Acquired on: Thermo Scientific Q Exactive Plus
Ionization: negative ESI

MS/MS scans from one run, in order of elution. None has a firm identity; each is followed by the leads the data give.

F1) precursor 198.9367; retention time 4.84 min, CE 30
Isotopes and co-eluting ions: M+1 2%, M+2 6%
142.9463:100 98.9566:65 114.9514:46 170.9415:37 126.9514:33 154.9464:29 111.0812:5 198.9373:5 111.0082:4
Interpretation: Likely inorganic or metal-containing ion.

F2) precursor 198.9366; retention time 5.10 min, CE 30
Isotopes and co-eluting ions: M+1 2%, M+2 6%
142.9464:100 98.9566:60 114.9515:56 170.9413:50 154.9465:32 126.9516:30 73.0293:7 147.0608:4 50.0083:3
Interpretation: Likely inorganic or metal-containing ion.

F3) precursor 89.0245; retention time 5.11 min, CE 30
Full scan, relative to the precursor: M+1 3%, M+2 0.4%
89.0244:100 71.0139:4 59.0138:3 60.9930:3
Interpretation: C3H5O3-; most likely C3H6O3 as [M-H]-. No structure assigned.
Candidates for C3H6O3 [M-H]-, with the chance of each: 3-hydroxypropionic acid, O=C(O)CCO, p=0.24 | Dihydroxyacetone, O=C(CO)CO, p=0.14 | oxetane-2,2-diol, OC1(O)CCO1, p=0.03 | something else, p=0.59
Peak formulas, by exact mass: m/z 89.0244 precursor | m/z 71.0139 C3H3O2- | m/z 60.9930 CHO3- | m/z 59.0138 C2H3O2-

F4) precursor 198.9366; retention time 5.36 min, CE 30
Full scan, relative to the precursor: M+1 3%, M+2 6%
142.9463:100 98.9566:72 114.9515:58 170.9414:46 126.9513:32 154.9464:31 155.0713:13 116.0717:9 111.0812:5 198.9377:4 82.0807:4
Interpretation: Likely inorganic or metal-containing ion.

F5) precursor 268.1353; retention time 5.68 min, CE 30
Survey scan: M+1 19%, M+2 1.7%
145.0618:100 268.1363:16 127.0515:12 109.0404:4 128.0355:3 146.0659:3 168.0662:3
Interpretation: Unknown.

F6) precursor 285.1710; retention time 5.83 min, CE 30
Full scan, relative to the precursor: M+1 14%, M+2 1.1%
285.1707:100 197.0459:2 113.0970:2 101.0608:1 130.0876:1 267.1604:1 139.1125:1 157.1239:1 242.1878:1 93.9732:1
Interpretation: Ion formula probably C15H25O5-.
Candidates for C15H26O5 [M-H]-, with the chance of each: 10-oxo-10-(oxolan-2-ylmethoxy)decanoic acid, O=C(O)CCCCCCCCC(=O)OCC1CCCO1, p=0.12 | something else, p=0.88
Peak formulas, by exact mass: m/z 285.1707 precursor | m/z 267.1604 C15H23O4- | m/z 157.1239 C9H17O2- | m/z 139.1125 C9H15O- | m/z 113.0970 C7H13O- | m/z 101.0608 C5H9O2-

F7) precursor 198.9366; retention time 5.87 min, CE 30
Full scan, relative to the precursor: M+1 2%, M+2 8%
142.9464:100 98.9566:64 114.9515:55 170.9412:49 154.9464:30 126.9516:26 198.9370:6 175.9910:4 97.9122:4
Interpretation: Likely inorganic or metal-containing ion.

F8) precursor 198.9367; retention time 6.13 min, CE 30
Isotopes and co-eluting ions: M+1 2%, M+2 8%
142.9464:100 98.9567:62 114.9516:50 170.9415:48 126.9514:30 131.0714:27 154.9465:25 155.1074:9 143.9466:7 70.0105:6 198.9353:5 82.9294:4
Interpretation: Likely inorganic or metal-containing ion.

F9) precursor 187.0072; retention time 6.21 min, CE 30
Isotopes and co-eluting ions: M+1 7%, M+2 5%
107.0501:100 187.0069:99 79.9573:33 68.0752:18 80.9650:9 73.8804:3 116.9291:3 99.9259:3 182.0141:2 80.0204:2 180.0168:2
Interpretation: Likely p-Cresol sulfate, Cc1ccc(OS(=O)(=O)O)cc1 (C7H8O4S, [M-H]-). Class: Organic sulfuric acids and derivatives.
Candidates for C7H8O4S [M-H]-, with the chance of each: p-Cresol sulfate, Cc1ccc(OS(=O)(=O)O)cc1, p=0.72 | o-cresol sulfate, Cc1ccccc1OS(=O)(=O)O, p=0.05 | something else, p=0.23
Peak formulas, by exact mass: m/z 187.0069 precursor | m/z 107.0501 C7H7O- (piece *Oc1ccc(C)cc1) | m/z 80.9650 HO3S-

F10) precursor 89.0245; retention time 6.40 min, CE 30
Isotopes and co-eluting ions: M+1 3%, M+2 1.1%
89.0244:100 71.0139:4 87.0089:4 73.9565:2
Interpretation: Tentatively Lactic acid, CC(O)C(=O)O (C3H6O3, [M-H]-).

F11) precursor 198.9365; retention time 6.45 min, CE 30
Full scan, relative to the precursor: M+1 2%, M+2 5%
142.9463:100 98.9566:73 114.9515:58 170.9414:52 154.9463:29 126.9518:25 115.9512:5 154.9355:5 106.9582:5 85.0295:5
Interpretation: Likely inorganic or metal-containing ion.

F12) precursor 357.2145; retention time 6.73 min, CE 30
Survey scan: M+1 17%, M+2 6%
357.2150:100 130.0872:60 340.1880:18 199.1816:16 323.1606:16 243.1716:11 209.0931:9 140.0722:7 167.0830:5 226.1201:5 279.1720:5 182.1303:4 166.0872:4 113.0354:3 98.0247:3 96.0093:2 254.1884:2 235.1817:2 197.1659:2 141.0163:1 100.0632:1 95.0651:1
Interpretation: C16H29N4O5-; most likely C16H30N4O5 as [M-H]-. No structure assigned. Class: Polypeptides.
Candidates for C16H30N4O5 [M-H]-, with the chance of each: Asn-Ile-Ile, CCC(C)C(NC(=O)C(NC(=O)C(N)CC(N)=O)C(C)CC)C(=O)O, p=0.06 | Asn-Leu-Leu, CC(C)CC(NC(=O)C(CC(C)C)NC(=O)C(N)CC(N)=O)C(=O)O, p=0.06 | Asn-Ile-Leu, CCC(C)C(NC(=O)C(N)CC(N)=O)C(=O)NC(CC(C)C)C(=O)O, p=0.05 | something else, p=0.83
Peak formulas, by exact mass: m/z 357.2150 precursor | m/z 340.1880 C16H26N3O5- | m/z 279.1720 C15H23N2O3- | m/z 243.1716 C12H23N2O3- | m/z 226.1201 C10H16N3O3- | m/z 209.0931 C10H13N2O3- | m/z 199.1816 C11H23N2O- | m/z 182.1303 C9H16N3O- | m/z 167.0830 C8H11N2O2- | m/z 166.0872 C9H12NO2- | m/z 140.0722 C7H10NO2- | m/z 130.0872 C6H12NO2- | m/z 113.0354 C4H5N2O2- | m/z 98.0247 C4H4NO2-

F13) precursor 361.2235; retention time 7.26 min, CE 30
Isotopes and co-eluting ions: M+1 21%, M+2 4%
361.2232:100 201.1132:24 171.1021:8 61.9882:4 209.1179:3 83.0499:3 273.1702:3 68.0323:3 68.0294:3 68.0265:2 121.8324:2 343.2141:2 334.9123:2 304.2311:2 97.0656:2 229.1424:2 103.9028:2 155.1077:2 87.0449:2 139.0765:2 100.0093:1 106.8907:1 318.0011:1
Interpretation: Ion formula probably C18H33O7-.
Peak formulas, by exact mass: m/z 361.2232 precursor | m/z 343.2141 C18H31O6- | m/z 273.1702 C14H25O5- | m/z 201.1132 C10H17O4- | m/z 171.1021 C9H15O3- | m/z 155.1077 C9H15O2- | m/z 139.0765 C8H11O2- | m/z 97.0656 C6H9O- | m/z 87.0449 C4H7O2- | m/z 83.0499 C5H7O-

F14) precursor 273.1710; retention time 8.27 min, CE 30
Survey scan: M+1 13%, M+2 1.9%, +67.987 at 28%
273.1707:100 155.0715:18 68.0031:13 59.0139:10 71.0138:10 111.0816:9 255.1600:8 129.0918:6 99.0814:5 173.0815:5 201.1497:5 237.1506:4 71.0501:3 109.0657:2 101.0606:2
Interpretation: Tentatively the lipid FA 14:1;O3 (C14H26O5, [M-H]-).
Peak formulas, by exact mass: m/z 273.1707 precursor | m/z 255.1600 C14H23O4- | m/z 237.1506 C14H21O3- | m/z 201.1497 C11H21O3- | m/z 173.0815 C8H13O4- | m/z 155.0715 C8H11O3- | m/z 129.0918 C7H13O2- | m/z 111.0816 C7H11O- | m/z 109.0657 C7H9O- | m/z 101.0606 C5H9O2- | m/z 99.0814 C6H11O- | m/z 71.0501 C4H7O- | m/z 71.0138 C3H3O2- | m/z 59.0139 C2H3O2-

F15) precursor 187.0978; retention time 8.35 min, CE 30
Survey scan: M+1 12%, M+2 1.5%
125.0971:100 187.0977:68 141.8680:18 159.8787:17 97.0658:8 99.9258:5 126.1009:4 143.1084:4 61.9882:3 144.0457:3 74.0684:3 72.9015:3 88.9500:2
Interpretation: C9H15O4-; most likely C9H16O4 as [M-H]-. No structure assigned.
Candidates for C9H16O4 [M-H]-, with the chance of each: Azelaic acid, O=C(O)CCCCCCCC(=O)O, p=0.30 | something else, p=0.70
Peak formulas, by exact mass: m/z 187.0977 precursor | m/z 125.0971 C8H13O- | m/z 97.0658 C6H9O-

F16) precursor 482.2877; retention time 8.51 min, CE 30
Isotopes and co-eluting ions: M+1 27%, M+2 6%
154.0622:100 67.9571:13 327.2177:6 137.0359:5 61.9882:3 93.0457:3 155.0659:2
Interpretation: Ranked ion formulas (unconfirmed): C24H40N3O7- (60% of fragment height). The first would be C24H41N3O7 as [M-H]-. Assuming C24H40N3O7-: assigned ions: 327.2177 C18H31O5-, 154.0622 C6H8N3O2-, 137.0359 C6H5N2O2-.
